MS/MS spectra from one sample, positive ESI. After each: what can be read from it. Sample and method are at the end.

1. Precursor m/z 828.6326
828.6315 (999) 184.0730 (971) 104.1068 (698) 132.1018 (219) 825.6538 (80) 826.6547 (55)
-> By mass alone: 132.1018 C6H14NO2+, 104.1068 C5H14NO+. RT = 23.8 min

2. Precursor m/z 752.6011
104.1069 (999)[C5H14NO+] 752.6017 (817)[precursor] 132.1017 (312)[C6H14NO2+] 750.5872 (73) 178.1078 (62)[C7H16NO4+] 105.1101 (48) 361.2742 (47)[C23H37O3+] 86.0964 (41)[C5H12N+] 392.2917 (27)
-> Best ion formula, uncertain: C44H82NO8+. RT = 23.0 min

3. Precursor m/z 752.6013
752.6018 (999)[precursor] 104.1068 (855)[C5H14NO+] 132.1016 (270)[C6H14NO2+] 361.2746 (117) 392.2930 (70) 178.1072 (54)[C7H16NO4+] 105.1107 (42) 95.0855 (37)[C7H11+] 86.0961 (27) 294.3165 (21) 611.5408 (18) 119.0857 (17) 484.2798 (17)
-> Best ion formula, uncertain: C44H82NO8+. RT = 23.7 min

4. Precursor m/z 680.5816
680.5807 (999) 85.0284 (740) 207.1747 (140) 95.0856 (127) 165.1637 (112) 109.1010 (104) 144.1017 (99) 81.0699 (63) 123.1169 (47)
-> Candidate ion formulas, none certain: C41H78NO6+ 0.70. Under C41H78NO6+: main product ions: 207.1747 C14H23O+, 165.1637 C12H21+, 123.1169 C9H15+, 109.1010 C8H13+, 95.0856 C7H11+, 85.0284 C4H5O2+, 81.0699 C6H9+. RT = 23.0 min

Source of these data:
Source: Orbicella faveolata
Acquired on: impact II
Study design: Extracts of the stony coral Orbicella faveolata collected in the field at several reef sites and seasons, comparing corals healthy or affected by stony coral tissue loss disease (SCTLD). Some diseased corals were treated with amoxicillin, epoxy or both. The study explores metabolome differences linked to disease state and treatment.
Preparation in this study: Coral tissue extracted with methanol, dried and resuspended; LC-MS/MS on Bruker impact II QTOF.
Run details: material: coral tissue extract; time: Summer
Project: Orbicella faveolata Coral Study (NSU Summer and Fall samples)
